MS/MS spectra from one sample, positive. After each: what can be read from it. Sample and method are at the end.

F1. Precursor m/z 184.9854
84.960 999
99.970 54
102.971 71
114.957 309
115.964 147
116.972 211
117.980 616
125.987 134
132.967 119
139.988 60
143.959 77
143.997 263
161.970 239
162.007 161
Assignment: Likely inorganic or metal-containing ion. Confidence 0.80. Retention 337 s.

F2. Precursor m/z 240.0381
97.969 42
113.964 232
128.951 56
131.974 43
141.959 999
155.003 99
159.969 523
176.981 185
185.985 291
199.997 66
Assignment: Likely inorganic or metal-containing ion. Confidence 0.80. Retention 338 s.

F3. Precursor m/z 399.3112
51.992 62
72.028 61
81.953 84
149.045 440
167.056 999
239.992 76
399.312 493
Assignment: Likely siloxane background ion. This scan alone may not settle the call. Confidence 0.93. Retention 339 s.

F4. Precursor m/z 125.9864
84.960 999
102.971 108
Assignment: Reads as calcium adduct ion (CaC3H4NO2+). Confidence 0.65. Retention 339 s.

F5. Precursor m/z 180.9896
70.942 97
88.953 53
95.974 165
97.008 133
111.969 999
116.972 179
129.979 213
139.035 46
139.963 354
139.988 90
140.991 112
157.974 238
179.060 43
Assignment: Likely inorganic or metal-containing ion. Confidence 0.80. Retention 340 s.

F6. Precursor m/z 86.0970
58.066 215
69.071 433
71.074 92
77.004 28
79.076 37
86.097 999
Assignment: C5H12N+; most likely C5H11N as [M+H]+. No structure assigned. Confidence 0.85. Retention 340 s.
Possible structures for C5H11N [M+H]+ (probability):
Piperidine, C1CCNCC1 (0.38)
3-methylbutan-1-imine, CC(C)CC=N (0.10)
2-methylbutan-1-imine, CCC(C)C=N (0.04)
none of these (0.48)
Annotated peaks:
86.097 = C5H12N+ (precursor)
69.071 = C5H9+ (loss of NH3)
58.066 = C3H8N+ (loss of C2H4)

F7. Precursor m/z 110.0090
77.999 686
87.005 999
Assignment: Reads as magnesium adduct ion (MgC3H4NO2+). Confidence 0.76. Retention 340 s.

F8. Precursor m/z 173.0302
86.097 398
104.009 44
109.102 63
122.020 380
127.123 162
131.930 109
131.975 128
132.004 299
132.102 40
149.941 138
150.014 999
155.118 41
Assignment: Likely inorganic or metal-containing ion. This scan alone may not settle the call. Confidence 0.78. Retention 341 s.

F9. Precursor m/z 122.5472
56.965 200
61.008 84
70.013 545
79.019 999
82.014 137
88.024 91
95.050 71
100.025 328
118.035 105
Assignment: No formula scored well. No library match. Retention 341 s.

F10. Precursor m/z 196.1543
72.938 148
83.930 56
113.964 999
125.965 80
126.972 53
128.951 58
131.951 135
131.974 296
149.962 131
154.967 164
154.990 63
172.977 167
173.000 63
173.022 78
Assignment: Likely inorganic or metal-containing ion. Confidence 0.80. Retention 341 s.

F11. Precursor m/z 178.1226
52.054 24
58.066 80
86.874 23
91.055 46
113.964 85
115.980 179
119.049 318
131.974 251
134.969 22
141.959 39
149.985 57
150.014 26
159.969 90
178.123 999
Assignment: The ion is C11H16NO+. Retention 342 s.

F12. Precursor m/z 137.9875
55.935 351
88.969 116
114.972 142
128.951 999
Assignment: Likely inorganic or metal-containing ion. Confidence 0.80. Retention 342 s.

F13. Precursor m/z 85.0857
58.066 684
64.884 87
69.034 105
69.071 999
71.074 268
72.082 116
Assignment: No formula scored well. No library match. Retention 342 s.

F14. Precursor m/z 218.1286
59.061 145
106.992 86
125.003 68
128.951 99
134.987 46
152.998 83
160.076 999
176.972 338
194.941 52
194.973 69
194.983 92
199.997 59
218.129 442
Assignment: C12H16N3O+; most likely C12H15N3O as [M+H]+. No structure assigned. Confidence 0.73. Retention 342 s.
Annotated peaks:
218.129 = C12H16N3O+ (precursor)
160.076 = C10H10NO+ (loss of C2H6N2)
59.061 = C2H7N2+ (loss of C10H9NO)

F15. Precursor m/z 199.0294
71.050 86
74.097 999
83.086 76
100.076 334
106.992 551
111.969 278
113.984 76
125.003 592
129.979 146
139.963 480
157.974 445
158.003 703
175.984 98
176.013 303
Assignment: Low-mass fragments fit 71.050 C4H7O+. No formula scored well. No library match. Retention 343 s.

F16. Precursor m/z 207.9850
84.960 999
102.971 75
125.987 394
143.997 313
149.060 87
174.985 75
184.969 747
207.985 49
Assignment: Likely inorganic or metal-containing ion. Confidence 0.80. Retention 343 s.

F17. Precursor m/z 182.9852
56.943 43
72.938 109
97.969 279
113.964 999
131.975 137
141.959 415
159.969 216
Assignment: Likely inorganic or metal-containing ion. Confidence 0.80. Retention 345 s.

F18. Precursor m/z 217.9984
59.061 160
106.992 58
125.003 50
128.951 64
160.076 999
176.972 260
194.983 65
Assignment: Likely inorganic or metal-containing ion. This scan alone may not settle the call. Confidence 0.78. Retention 345 s.

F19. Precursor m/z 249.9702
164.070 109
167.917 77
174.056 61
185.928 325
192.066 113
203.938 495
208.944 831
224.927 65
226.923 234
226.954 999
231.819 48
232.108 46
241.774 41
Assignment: Likely inorganic or metal-containing ion. Confidence 0.80. Retention 346 s.

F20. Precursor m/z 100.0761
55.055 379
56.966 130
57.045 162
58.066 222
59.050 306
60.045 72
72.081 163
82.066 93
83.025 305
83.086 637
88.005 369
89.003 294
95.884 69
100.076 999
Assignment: Best ion formula, uncertain: C5H10NO+. Possibly formed in the source. Retention 347 s.

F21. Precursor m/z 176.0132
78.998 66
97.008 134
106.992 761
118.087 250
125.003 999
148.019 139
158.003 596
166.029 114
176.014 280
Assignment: Mass differences fit H2O to 158.003, CO to 148.019. No formula scored well. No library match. Retention 347 s.

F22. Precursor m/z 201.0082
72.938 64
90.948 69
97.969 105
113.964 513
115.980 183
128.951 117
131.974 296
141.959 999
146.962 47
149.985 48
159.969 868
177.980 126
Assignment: Likely inorganic or metal-containing ion. Confidence 0.80. Retention 347 s.

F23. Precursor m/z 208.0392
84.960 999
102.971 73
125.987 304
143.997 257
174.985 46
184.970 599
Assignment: Reads as calcium adduct ion (CaC7H10N3O2+). Confidence 0.66. Retention 348 s.

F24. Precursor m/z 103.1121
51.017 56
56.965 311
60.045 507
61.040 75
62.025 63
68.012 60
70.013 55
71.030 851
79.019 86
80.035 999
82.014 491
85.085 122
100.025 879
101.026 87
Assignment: No formula scored well. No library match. Retention 349 s.

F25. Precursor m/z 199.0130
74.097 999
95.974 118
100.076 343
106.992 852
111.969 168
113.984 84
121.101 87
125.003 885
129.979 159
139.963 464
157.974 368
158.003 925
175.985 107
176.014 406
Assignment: Reads as calcium adduct ion (CaC4H10NO4Na+). Confidence 0.59. Retention 349 s.

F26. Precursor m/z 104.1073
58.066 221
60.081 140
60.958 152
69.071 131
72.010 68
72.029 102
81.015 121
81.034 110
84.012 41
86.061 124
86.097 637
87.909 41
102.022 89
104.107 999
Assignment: Best ion formula, uncertain: C5H14NO+. Confidence 0.88. Retention 349 s.
Annotated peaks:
104.107 = C5H14NO+ (precursor)
86.097 = C5H12N+ (loss of H2O)
69.071 = C5H9+ (loss of H2O + NH3)
60.081 = C3H10N+ (loss of C2H4O)
58.066 = C3H8N+ (loss of C2H6O)

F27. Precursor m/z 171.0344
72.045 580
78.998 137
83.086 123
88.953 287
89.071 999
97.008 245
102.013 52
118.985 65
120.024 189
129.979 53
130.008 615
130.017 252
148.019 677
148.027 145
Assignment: No formula scored well. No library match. Retention 350 s.

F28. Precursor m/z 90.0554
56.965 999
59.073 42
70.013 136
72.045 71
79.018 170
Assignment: Best ion formula, uncertain: C3H8NO2+. Some main peaks are unassigned, so the spectrum may be mixed. Retention 350 s.

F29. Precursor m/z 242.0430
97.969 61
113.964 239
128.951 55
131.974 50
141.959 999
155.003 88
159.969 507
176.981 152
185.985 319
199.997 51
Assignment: Likely inorganic or metal-containing ion. Confidence 0.80. Retention 351 s.

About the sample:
Organism: Gossypium
Mass spectrometer: Q Exactive
Preparation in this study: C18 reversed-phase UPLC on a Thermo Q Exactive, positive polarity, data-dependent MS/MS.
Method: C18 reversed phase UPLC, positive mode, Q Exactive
Material: cotton leaves
Dataset: Massive Cotton pos gutcontent faeces
MassIVE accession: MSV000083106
